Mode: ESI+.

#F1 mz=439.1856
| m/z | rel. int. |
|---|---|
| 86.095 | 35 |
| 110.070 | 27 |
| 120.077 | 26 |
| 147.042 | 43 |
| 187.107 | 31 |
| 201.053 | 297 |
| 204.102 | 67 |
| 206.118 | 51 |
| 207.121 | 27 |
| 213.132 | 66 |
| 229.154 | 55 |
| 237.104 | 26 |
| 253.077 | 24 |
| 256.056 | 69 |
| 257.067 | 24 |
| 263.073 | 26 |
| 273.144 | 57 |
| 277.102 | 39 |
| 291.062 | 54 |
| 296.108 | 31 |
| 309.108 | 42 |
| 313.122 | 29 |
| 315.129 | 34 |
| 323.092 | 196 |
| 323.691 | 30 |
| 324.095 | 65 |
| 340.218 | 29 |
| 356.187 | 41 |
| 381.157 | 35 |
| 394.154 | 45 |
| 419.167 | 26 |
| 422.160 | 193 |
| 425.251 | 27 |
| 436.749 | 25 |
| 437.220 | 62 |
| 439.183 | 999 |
Best ion formula, uncertain: C24H27N2O6+. A better scan would help confirm this. RT = 3.1 min.
Peak formulas, by exact mass: 86.095 C5H12N+; 147.042 C9H7O2+; 187.107 C8H15N2O3+; 201.053 C12H9O3+; 204.102 C12H14NO2+; 206.118 C12H16NO2+; 207.121 C9H19O5+; 237.104 C8H17N2O6+; 277.102 C22H13+; 296.108 C21H14NO+; 313.122 C22H17O2+; 422.160 C24H24NO6+; 439.183 C24H27N2O6+ (precursor)

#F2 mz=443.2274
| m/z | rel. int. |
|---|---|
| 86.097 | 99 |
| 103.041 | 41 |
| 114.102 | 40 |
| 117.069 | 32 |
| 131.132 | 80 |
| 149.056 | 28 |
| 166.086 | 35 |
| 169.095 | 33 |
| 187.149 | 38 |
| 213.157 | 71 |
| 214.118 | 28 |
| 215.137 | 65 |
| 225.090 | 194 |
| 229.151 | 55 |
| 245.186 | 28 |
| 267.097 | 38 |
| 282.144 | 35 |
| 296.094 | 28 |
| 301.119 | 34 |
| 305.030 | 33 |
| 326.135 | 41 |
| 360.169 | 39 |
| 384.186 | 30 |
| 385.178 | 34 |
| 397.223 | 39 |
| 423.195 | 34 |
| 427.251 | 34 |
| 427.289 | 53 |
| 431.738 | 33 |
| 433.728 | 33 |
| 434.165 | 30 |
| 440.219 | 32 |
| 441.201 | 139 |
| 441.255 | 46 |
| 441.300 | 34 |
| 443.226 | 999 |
Precursor loses CH2O2 to 397.223. Low-mass fragments fit 86.097 C5H12N+. No confident formula. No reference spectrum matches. RT = 3.2 min

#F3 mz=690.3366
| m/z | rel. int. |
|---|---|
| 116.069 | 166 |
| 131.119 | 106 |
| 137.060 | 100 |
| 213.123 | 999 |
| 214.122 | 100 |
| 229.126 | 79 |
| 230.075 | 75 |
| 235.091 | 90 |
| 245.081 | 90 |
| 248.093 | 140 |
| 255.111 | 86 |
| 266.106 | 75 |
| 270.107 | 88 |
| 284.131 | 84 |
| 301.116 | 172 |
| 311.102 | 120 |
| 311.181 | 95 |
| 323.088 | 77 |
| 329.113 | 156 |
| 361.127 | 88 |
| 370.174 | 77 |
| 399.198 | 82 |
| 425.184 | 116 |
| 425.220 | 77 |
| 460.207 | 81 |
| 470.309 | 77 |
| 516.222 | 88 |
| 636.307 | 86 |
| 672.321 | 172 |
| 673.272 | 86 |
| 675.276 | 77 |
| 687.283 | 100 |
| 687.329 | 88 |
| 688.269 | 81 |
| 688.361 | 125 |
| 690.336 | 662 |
Precursor loses H2O to 672.321. Low-mass fragments fit 116.069 C5H10NO2+. No confident formula. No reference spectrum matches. RT = 3.0 min

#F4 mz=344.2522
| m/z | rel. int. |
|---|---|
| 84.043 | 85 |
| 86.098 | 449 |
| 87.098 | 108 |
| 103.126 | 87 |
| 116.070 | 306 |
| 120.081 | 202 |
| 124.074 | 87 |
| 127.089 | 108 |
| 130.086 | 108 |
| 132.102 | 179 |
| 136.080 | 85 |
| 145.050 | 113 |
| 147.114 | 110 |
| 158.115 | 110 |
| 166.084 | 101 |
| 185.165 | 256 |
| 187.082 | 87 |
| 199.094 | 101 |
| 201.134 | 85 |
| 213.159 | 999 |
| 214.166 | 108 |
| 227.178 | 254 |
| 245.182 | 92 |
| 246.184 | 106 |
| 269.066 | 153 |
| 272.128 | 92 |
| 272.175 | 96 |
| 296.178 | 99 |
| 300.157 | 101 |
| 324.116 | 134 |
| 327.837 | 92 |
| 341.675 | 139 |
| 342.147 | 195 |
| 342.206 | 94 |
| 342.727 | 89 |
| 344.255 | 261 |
Ion C17H34N3O4+, likely [M+H]+ of C17H33N3O4; structure open. A better scan would help confirm this. RT = 3.0 min.
Peak formulas, by exact mass: 84.043 C4H6NO+; 116.070 C5H10NO2+; 120.081 C8H10N+; 124.074 C7H10NO+; 130.086 C6H12NO2+; 132.102 C6H14NO2+; 145.050 C6H9O4+; 166.084 C9H12NO2+; 185.165 C10H21N2O+; 199.094 C10H15O4+; 213.159 C11H21N2O2+; 246.184 C16H24NO+; 344.255 C17H34N3O4+ (precursor)
Chance of each structure for C17H33N3O4 [M+H]+: 15% Ile-Val-Ile, CCC(C)C(N)C(=O)NC(C(=O)NC(C(=O)O)C(C)CC)C(C)C; 6% Leu-Val-Ile, CCC(C)C(NC(=O)C(NC(=O)C(N)CC(C)C)C(C)C)C(=O)O; 4% Leu-Val-Leu, CC(C)CC(N)C(=O)NC(C(=O)NC(CC(C)C)C(=O)O)C(C)C; 4% Val-Ile-Ile, CCC(C)C(NC(=O)C(NC(=O)C(N)C(C)C)C(C)CC)C(=O)O; 4% Ile-Val-Leu, CCC(C)C(N)C(=O)NC(C(=O)NC(CC(C)C)C(=O)O)C(C)C; 67% not listed

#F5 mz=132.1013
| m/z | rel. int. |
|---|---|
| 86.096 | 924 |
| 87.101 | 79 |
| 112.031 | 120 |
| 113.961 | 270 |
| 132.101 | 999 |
[M+H]+ of C6H13NO2; a weak lead is Leucine, CC(C)CC(N)C(=O)O or something close to it. Likely class: Carboxylic acids and derivatives. RT = 3.2 min.
Peak formulas, by exact mass: 86.096 C5H12N+; 132.101 C6H14NO2+ (precursor)
Chance of each structure for C6H13NO2 [M+H]+: 61% Leucine, CC(C)CC(N)C(=O)O; 7% Isoleucine, CCC(C)C(N)C(=O)O; 32% not listed

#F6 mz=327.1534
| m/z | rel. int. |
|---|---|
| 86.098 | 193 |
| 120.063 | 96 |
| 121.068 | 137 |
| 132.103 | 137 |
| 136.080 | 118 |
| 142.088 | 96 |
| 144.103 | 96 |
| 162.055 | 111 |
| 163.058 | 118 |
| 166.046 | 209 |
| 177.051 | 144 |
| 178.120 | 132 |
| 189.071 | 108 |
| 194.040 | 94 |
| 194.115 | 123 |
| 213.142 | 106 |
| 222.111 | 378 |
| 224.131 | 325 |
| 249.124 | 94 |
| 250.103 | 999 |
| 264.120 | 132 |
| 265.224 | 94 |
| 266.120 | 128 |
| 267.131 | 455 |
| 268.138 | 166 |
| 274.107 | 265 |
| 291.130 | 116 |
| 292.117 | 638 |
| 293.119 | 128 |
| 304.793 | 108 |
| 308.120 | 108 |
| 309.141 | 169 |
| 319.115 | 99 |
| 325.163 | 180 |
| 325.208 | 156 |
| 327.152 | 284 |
The ion is C15H23N2O6+. A better scan would help confirm this. RT = 3.0 min.
Peak formulas, by exact mass: 132.103 C6H14NO2+; 162.055 C9H8NO2+; 163.058 C6H11O5+; 177.051 C5H9N2O5+; 178.120 C11H16NO+; 222.111 C12H16NO3+; 249.124 C13H17N2O3+; 264.120 C14H18NO4+; 267.131 C13H19N2O4+; 274.107 C15H16NO4+; 291.130 C15H19N2O4+; 292.117 C15H18NO5+; 309.141 C15H21N2O5+; 327.152 C15H23N2O6+ (precursor)

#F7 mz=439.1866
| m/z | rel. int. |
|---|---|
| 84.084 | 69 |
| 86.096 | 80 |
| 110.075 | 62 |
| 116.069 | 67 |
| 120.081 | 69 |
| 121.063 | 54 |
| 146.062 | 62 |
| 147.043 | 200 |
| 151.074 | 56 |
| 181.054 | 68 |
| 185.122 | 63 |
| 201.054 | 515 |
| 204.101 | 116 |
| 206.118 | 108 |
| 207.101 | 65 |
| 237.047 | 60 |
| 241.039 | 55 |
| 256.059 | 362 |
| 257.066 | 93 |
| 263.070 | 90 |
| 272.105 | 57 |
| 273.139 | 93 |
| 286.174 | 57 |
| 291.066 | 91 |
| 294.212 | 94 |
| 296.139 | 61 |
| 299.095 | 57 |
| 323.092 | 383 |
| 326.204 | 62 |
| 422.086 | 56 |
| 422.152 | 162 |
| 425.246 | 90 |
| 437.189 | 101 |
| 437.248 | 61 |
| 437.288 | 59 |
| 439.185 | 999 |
Best ion formula, uncertain: C24H27N2O6+. A better scan would help confirm this. RT = 3.0 min.
Peak formulas, by exact mass: 86.096 C5H12N+; 116.069 C5H10NO2+; 120.081 C8H10N+; 121.063 C8H9O+; 147.043 C9H7O2+; 151.074 C9H11O2+; 201.054 C12H9O3+; 204.101 C12H14NO2+; 206.118 C12H16NO2+; 207.101 C12H15O3+; 237.047 C10H9N2O5+; 256.059 C14H10NO4+; 263.070 C17H11O3+; 272.105 C19H14NO+; 273.139 C19H17N2+; 439.185 C24H27N2O6+ (precursor)

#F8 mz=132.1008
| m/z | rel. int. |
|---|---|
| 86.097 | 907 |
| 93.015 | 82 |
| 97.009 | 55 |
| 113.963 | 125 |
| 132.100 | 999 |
Ion C6H14NO2+, likely [M+H]+ of C6H13NO2; structure open. Likely class: Carboxylic acids and derivatives. RT = 3.1 min.
Peak formulas, by exact mass: 86.097 C5H12N+; 132.100 C6H14NO2+ (precursor)
Chance of each structure for C6H13NO2 [M+H]+: 7% Leucine, CC(C)CC(N)C(=O)O; 5% Isoleucine, CCC(C)C(N)C(=O)O; 88% not listed

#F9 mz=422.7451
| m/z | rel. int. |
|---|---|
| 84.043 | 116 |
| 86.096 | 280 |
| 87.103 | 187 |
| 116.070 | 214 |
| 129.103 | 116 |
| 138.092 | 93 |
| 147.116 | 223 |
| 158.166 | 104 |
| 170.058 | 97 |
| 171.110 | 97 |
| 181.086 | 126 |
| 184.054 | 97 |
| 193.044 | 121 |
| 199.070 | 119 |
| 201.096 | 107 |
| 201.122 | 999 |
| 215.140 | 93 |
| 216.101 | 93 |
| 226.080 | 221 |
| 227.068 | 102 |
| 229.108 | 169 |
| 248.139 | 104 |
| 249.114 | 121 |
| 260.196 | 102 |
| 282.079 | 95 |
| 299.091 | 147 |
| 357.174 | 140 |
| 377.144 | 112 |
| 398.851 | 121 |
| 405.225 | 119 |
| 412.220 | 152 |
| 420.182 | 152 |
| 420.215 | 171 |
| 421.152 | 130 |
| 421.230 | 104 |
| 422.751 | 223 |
Low-mass fragments fit 147.116 C11H15+, 138.092 C8H12NO+, 129.103 C6H13N2O+, 116.070 C5H10NO2+, 86.096 C5H12N+. No confident formula. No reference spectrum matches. RT = 3.1 min

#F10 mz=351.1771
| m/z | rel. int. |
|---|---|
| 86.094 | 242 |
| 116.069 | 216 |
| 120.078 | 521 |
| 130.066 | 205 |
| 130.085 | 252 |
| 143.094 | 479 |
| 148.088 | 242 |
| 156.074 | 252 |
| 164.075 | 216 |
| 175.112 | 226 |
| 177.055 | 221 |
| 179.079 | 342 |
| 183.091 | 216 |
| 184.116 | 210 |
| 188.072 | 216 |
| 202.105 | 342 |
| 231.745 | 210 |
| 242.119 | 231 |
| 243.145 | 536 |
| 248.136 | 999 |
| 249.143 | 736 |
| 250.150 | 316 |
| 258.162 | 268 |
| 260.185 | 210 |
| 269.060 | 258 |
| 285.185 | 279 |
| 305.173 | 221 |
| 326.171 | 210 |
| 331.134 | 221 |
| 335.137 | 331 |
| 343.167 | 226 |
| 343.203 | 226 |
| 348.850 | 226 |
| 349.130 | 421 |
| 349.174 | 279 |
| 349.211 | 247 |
Best ion formula, uncertain: C14H27N2O8+. The call may need more than this one scan. RT = 3.0 min.
Peak formulas, by exact mass: 116.069 C5H10NO2+; 130.066 C9H8N+; 130.085 C6H12NO2+; 175.112 C12H15O+; 177.055 C10H9O3+; 183.091 C12H11N2+; 202.105 C9H16NO4+; 249.143 C10H21N2O5+; 260.185 C13H26NO4+

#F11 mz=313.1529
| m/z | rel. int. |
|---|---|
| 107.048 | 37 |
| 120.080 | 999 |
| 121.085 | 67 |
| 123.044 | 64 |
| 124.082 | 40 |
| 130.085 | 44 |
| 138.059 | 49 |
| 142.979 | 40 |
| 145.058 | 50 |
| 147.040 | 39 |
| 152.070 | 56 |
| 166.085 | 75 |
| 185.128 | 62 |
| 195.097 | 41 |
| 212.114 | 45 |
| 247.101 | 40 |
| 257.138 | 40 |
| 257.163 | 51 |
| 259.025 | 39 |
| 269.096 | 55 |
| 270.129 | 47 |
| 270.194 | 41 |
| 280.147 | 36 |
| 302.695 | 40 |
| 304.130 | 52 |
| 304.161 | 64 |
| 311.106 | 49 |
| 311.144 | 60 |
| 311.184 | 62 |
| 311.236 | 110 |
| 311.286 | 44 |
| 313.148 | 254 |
[M+H]+ of C18H20N2O3; a weak lead is Phe-Phe, NC(Cc1ccccc1)C(=O)NC(Cc1ccccc1)C(=O)O or something close to it. Likely class: Carboxylic acids and derivatives. RT = 3.0 min.
Peak formulas, by exact mass: 120.080 C8H10N+; 123.044 C7H7O2+; 130.085 C6H12NO2+; 152.070 C8H10NO2+; 166.085 C9H12NO2+; 257.163 C16H21N2O+
Chance of each structure for C18H20N2O3 [M+H]+: 58% Phe-Phe, NC(Cc1ccccc1)C(=O)NC(Cc1ccccc1)C(=O)O; 42% not listed

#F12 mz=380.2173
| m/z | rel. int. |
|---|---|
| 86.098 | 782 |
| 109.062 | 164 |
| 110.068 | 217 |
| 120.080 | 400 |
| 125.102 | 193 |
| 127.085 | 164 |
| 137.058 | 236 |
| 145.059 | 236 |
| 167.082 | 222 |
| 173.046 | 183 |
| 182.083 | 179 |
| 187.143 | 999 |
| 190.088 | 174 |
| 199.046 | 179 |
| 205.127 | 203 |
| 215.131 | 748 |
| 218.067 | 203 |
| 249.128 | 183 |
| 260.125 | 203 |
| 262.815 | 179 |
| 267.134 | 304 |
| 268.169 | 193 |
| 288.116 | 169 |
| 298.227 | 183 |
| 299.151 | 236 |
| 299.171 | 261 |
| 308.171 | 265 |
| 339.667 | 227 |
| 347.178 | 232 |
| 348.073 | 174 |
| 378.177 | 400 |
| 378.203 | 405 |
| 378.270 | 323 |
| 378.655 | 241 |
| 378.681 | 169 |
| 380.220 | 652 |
Ion C19H30N3O5+, likely [M+H]+ of C19H29N3O5; structure open. A better scan would help confirm this. RT = 3.0 min.
Peak formulas, by exact mass: 109.062 C2H9N2O3+; 120.080 C8H10N+; 127.085 C6H11N2O+; 145.059 C5H9N2O3+; 167.082 C8H11N2O2+; 187.143 C9H19N2O2+; 249.128 C18H17O+; 268.169 C18H22NO+; 380.220 C19H30N3O5+ (precursor)

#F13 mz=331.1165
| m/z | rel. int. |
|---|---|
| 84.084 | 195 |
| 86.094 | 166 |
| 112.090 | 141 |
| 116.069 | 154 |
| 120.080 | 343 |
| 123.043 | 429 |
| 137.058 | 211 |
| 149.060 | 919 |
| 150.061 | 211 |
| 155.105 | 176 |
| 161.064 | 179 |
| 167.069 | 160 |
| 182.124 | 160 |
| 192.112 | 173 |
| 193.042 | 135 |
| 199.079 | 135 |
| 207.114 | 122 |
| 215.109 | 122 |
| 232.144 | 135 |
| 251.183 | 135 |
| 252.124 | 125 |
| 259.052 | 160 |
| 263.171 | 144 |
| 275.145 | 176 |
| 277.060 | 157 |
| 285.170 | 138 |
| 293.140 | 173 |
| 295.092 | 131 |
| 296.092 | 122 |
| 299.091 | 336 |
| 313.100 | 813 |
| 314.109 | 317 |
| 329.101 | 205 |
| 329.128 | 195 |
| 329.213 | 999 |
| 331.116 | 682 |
Precursor loses CH4O to 299.091. Low-mass fragments fit 116.069 C5H10NO2+, 86.094 C5H12N+. No confident formula. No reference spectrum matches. RT = 3.1 min

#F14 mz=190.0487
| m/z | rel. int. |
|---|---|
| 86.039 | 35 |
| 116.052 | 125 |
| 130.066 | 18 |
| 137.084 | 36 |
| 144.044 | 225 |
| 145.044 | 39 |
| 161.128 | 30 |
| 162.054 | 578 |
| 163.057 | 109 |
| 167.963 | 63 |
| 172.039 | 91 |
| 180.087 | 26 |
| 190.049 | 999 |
Ion C10H8NO3+, likely [M+H]+ of C10H7NO3; structure open. A better scan would help confirm this. RT = 3.2 min.
Peak formulas, by exact mass: 144.044 C9H6NO+; 162.054 C9H8NO2+; 172.039 C10H6NO2+; 190.049 C10H8NO3+ (precursor)
Chance of each structure for C10H7NO3 [M+H]+: 28% Kynurenic acid, O=C(O)c1cc(=O)c2ccccc2[nH]1; 8% 8-hydroxy-2-quinolinecarboxylic acid, O=C(O)c1ccc2cccc(O)c2n1; 64% not listed

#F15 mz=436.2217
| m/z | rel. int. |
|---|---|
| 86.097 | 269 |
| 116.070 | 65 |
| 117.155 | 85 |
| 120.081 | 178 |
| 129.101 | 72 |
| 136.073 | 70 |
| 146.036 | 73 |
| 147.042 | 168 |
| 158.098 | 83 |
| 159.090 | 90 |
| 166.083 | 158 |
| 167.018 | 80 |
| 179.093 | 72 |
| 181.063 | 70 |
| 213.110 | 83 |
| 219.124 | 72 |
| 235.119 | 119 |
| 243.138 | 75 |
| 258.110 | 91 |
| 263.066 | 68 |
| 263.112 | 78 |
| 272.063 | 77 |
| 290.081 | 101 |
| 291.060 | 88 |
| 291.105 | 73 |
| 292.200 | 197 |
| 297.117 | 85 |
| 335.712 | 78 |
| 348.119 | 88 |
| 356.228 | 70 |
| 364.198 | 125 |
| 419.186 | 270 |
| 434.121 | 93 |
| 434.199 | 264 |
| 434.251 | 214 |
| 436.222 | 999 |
Best ion formula, uncertain: C25H30N3O4+. A better scan would help confirm this. RT = 3.2 min.
Peak formulas, by exact mass: 86.097 C5H12N+; 116.070 C5H10NO2+; 120.081 C8H10N+; 129.101 C6H13N2O+; 136.073 C8H10NO+; 159.090 C10H11N2+; 166.083 C4H12N3O4+; 181.063 C13H9O+; 213.110 C11H17O4+; 243.138 C16H19O2+; 258.110 C15H16NO3+; 272.063 C13H10N3O4+; 290.081 C18H12NO3+; 348.119 C21H18NO4+; 364.198 C22H26N3O2+; 436.222 C25H30N3O4+ (precursor)

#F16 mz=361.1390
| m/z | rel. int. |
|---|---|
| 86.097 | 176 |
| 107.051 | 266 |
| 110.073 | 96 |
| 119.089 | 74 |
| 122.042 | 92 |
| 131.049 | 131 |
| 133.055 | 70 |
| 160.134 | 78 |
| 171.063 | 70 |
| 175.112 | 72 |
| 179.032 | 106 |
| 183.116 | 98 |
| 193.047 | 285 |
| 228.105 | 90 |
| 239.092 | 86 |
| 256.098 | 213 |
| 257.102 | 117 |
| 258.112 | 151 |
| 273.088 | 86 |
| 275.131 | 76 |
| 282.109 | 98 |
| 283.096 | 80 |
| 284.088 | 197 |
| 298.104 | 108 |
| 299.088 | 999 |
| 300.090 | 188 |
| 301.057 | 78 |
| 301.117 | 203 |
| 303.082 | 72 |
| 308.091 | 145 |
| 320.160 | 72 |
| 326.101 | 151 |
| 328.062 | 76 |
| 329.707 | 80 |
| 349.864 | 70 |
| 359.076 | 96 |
Precursor loses H2O + NH3 to 326.101, C2H4O2 to 301.117. Low-mass fragments fit 86.097 C5H12N+. No confident formula. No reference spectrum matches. RT = 3.1 min

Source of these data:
Sample origin: Mus musculus
Mass spectrometer: maXis
Health: no IgA
Method: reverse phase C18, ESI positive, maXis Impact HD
Treatment: normal chow diet
Genotype: Iga knockout
Strain: C57Bl/6
Antibiotics: none
Time: 2 months
Material: feces
Extract: ethanol-water (9:1)
Project: Steatohepatitis progresses to cancer via immunosuppression of HCC directed CD8+ T cells
